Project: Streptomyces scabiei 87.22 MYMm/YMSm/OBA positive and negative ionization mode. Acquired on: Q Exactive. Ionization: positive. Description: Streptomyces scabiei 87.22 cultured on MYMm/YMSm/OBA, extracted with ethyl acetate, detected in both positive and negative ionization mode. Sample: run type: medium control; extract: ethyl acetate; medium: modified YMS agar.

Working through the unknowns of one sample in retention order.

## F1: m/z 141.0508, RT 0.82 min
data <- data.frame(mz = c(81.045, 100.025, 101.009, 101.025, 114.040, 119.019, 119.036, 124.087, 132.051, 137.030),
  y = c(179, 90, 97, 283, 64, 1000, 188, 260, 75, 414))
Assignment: Unassigned.

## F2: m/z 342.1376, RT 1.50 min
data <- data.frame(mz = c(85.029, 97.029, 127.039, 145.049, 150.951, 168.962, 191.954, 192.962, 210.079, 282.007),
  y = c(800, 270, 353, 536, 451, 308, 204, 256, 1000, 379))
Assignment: Small ions: 127.039 C6H7O3+, 97.029 C5H5O2+, 85.029 C4H5O2+.

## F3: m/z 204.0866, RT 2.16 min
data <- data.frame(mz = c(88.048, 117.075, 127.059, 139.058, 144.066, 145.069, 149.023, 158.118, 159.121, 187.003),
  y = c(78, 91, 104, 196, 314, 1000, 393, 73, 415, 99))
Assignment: Ion C8H14NO5+, likely [M+H]+ of C8H13NO5; structure open. Some main peaks are unassigned, so the spectrum may be mixed.

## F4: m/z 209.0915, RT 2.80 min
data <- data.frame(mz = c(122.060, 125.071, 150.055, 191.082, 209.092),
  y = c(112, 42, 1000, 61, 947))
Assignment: Ion C10H13N2O3+, likely [M+H]+ of C10H12N2O3; structure open. Confidence 0.73.
Assigned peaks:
- m/z 122.060 C7H8NO+ (loss of C3H5NO2)
- m/z 125.071 C6H9N2O+ (loss of C4H4O2)
- m/z 150.055 C8H8NO2+ (loss of C2H5NO)
- m/z 191.082 C10H11N2O2+ (loss of H2O)
- m/z 209.092 C10H13N2O3+ precursor

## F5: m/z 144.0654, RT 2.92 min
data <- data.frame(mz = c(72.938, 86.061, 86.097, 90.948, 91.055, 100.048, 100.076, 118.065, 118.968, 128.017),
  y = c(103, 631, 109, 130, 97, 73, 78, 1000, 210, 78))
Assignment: The ion is C6H10NO3+. Some main peaks are unassigned, so the spectrum may be mixed.

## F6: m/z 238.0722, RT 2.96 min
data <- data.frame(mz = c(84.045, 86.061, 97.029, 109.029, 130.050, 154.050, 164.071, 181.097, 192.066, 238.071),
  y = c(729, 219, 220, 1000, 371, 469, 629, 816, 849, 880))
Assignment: Losses from the precursor: C5H7NO3 to 109.029. Small ions: 154.050 C7H8NO3+, 130.050 C5H8NO3+, 109.029 C6H5O2+, 97.029 C5H5O2+, 86.061 C4H8NO+, 84.045 C4H6NO+.

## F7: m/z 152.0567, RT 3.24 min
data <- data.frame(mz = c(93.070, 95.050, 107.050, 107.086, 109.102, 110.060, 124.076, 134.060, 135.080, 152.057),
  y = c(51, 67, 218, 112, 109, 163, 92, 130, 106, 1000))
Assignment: The ion is C5H6N5O+.

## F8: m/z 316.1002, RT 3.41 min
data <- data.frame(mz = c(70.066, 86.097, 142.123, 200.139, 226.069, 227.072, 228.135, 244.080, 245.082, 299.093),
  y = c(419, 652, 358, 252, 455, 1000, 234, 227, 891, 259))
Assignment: The ion is C11H19NNaO8+.

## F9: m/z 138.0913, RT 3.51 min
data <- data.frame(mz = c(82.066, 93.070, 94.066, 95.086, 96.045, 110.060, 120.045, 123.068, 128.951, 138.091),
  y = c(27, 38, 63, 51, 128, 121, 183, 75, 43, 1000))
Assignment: The ion is C8H12NO+. Confidence 1.00.
Assigned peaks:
- m/z 82.066 C5H8N+ (loss of C3H4O)
- m/z 93.070 C7H9+ (loss of CH3NO)
- m/z 94.066 C6H8N+ (loss of C2H4O)
- m/z 95.086 C7H11+ (loss of HNCO)
- m/z 96.045 C5H6NO+ (loss of C3H6)
- m/z 110.060 C6H8NO+ (loss of C2H4)
- m/z 123.068 C7H9NO+•
- m/z 138.091 C8H12NO+ precursor

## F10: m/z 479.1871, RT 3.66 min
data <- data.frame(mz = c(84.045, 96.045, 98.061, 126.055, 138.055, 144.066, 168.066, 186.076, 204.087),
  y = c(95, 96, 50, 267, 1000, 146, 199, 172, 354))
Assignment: Likely (NAG)(NAM)-None, CC(=O)NC1C(OC2C(CO)OC(O)C(NC(C)=O)C2OC(C)C(=O)O)OC(CO)C(O)C1O or a close isomer (C19H32N2O13, [M+H-H2O]+). Confidence 0.82.
Possible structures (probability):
- 0.30 (NAG)(NAM)-None, CC(=O)NC1C(OC2C(CO)OC(O)C(NC(C)=O)C2OC(C)C(=O)O)OC(CO)C(O)C1O as [M+H-H2O]+
- 0.07 (NAG)(anNAM)-None, CC(=O)NC1C(OC2C3COC(O3)C(NC(C)=O)C2OC(C)C(=O)O)OC(CO)C(O)C1O as [M+H]+
- 0.07 beta-MurNAc-(1->4)-GlcpNAc, CC(=O)NC1C(O)OC(CO)C(OC2OC(CO)C(O)C(OC(C)C(=O)O)C2NC(C)=O)C1O as [M+H-H2O]+
- 0.03 CC(=O)NC1C(OC(=O)C(C)OC2C(O)C(CO)OC(O)C2NC(C)=O)OC(CO)C(O)C1O as [M+H-H2O]+
- 0.53 none of these
Assigned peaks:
- m/z 84.045 C4H6NO+
- m/z 96.045 C5H6NO+
- m/z 98.061 C5H8NO+
- m/z 126.055 C6H8NO2+
- m/z 138.055 C7H8NO2+
- m/z 144.066 C6H10NO3+
- m/z 168.066 C8H10NO3+
- m/z 186.076 C8H12NO4+
- m/z 204.087 C8H14NO5+

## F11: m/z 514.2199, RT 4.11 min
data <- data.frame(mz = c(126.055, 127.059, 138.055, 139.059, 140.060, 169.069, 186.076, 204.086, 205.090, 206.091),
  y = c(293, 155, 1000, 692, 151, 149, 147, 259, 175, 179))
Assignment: Small ions: 138.055 C7H8NO2+, 126.055 C6H8NO2+.

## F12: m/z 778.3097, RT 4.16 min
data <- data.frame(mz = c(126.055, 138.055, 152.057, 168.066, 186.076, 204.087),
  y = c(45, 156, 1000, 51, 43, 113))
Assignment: Small ions: 168.066 C8H10NO3+, 138.055 C7H8NO2+.

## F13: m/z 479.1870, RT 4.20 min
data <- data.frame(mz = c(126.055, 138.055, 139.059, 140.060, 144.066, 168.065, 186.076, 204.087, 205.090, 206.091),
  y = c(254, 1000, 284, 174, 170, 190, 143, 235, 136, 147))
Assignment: Likely (NAG)(NAM)-None, CC(=O)NC1C(OC2C(CO)OC(O)C(NC(C)=O)C2OC(C)C(=O)O)OC(CO)C(O)C1O or a close isomer (C19H32N2O13, [M+H-H2O]+). Confidence 0.78.
Possible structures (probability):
- 0.11 (NAG)(NAM)-None, CC(=O)NC1C(OC2C(CO)OC(O)C(NC(C)=O)C2OC(C)C(=O)O)OC(CO)C(O)C1O as [M+H-H2O]+
- 0.04 (NAG)(anNAM)-None, CC(=O)NC1C(OC2C3COC(O3)C(NC(C)=O)C2OC(C)C(=O)O)OC(CO)C(O)C1O as [M+H]+
- 0.85 none of these
Assigned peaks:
- m/z 126.055 C6H8NO2+
- m/z 138.055 C7H8NO2+
- m/z 144.066 C6H10NO3+
- m/z 168.065 C8H10NO3+
- m/z 186.076 C8H12NO4+
- m/z 204.087 C8H14NO5+

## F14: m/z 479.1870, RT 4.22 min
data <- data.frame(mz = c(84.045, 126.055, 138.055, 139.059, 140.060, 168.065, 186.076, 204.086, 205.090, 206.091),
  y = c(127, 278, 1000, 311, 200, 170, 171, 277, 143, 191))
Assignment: Likely (NAG)(NAM)-None, CC(=O)NC1C(OC2C(CO)OC(O)C(NC(C)=O)C2OC(C)C(=O)O)OC(CO)C(O)C1O or a close isomer (C19H32N2O13, [M+H-H2O]+). Confidence 0.78.
Possible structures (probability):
- 0.11 (NAG)(NAM)-None, CC(=O)NC1C(OC2C(CO)OC(O)C(NC(C)=O)C2OC(C)C(=O)O)OC(CO)C(O)C1O as [M+H-H2O]+
- 0.04 (NAG)(anNAM)-None, CC(=O)NC1C(OC2C3COC(O3)C(NC(C)=O)C2OC(C)C(=O)O)OC(CO)C(O)C1O as [M+H]+
- 0.85 none of these
Assigned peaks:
- m/z 84.045 C4H6NO+
- m/z 126.055 C6H8NO2+
- m/z 138.055 C7H8NO2+
- m/z 168.065 C8H10NO3+
- m/z 186.076 C8H12NO4+
- m/z 204.086 C8H14NO5+

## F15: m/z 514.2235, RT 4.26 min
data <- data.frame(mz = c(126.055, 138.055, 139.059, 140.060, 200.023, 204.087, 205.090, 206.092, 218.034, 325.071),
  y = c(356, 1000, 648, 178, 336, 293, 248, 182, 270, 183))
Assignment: Tentative composition C19H36N3O13+. This ion alone may not settle the call. Confidence 0.61.
Assigned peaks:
- m/z 126.055 C6H8NO2+
- m/z 138.055 C7H8NO2+
- m/z 204.087 C8H14NO5+
